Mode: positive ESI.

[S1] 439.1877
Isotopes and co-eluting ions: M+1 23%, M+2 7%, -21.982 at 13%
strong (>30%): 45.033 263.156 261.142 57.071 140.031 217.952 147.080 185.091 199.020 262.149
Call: Losses from the precursor: C6H8O6 to 263.156. By mass alone: 57.071 C4H9+, 45.033 C2H5O+. Ranked ion formulas (unconfirmed): C17H31N2O11+, score 0.10. RT 590 s. Energy setting: 20.

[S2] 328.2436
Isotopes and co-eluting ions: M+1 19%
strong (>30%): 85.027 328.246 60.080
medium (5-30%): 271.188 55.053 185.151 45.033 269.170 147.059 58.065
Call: Tentative composition C18H34NO4+. (p = 0.60). RT 590 s. Energy setting: 20.
Assigned peaks: 328.246 C18H34NO4+ precursor | 271.188 C15H27O4+ loss of C3H7N | 269.170 C15H25O4+ loss of C3H9N | 185.151 C11H21O2+ | 85.027 C4H5O2+ | 60.080 C3H10N+ | 58.065 C3H8N+ | 55.053 C4H7+ | 45.033 C2H5O+

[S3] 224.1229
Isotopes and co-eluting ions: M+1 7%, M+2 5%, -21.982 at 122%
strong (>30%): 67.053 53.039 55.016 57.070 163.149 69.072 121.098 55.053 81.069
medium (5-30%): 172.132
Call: By mass alone: 163.149 C12H19+, 57.070 C4H9+, 55.053 C4H7+, 55.016 C3H3O+, 53.039 C4H5+. RT 590 s. Energy setting: 20.

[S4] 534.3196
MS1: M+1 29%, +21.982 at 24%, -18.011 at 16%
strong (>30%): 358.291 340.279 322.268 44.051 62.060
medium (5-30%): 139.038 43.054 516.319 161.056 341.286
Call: Losses from the precursor: C6H8O6 to 358.291. By mass alone: 62.060 C2H8NO+, 44.051 C2H6N+, 43.054 C3H7+. RT 590 s. Energy setting: 20.

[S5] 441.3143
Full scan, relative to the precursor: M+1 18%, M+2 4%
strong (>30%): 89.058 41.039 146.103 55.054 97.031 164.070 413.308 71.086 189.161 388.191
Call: By mass alone: 89.058 C4H9O2+, 71.086 C5H11+, 55.054 C4H7+, 41.039 C3H5+. Possible markers: 89.058 (polyethylene glycol unit). RT 591 s. Energy setting: 20.

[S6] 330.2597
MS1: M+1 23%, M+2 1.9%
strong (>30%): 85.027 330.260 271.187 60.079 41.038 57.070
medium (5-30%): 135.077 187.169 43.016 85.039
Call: Tentatively the lipid CAR 11:0 (C18H35NO4, [M+H]+). A better scan would help confirm this. (p = 0.67). RT 591 s. Energy setting: 20.
Assigned peaks: 330.260 C18H36NO4+ precursor | 271.187 C15H27O4+ loss of C3H9N | 187.169 C11H23O2+ | 85.027 C4H5O2+ | 60.079 C3H10N+ | 57.070 C4H9+ | 43.016 C2H3O+ | 41.038 C3H5+

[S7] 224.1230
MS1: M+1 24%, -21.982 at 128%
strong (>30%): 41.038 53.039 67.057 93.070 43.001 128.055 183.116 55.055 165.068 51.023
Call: By mass alone: 55.055 C4H7+, 53.039 C4H5+, 51.023 C4H3+, 41.038 C3H5+. RT 591 s. Energy setting: 20.

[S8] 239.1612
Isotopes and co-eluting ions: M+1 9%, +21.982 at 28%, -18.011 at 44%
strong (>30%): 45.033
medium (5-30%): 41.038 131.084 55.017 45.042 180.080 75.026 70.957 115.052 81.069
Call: Tentative composition C14H23O3+. A better scan would help confirm this. (p = 0.83). RT 591 s. Energy setting: 20.
Assigned peaks: 131.084 C10H11+ | 81.069 C6H9+ | 55.017 C3H3O+ | 45.033 C2H5O+ | 41.038 C3H5+

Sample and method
Species: Homo sapiens
Mass spectrometer: Bruker TIMS tof MS
Extract: FASP filtrate
Material: urine
This injection: factor: Metabolite peak Area; chromatography: Reversed phase; Bruker Intensity Solo 1.8 C18-2 (2.1 × 100 mm 1.8 μm 90 Å)
Dataset: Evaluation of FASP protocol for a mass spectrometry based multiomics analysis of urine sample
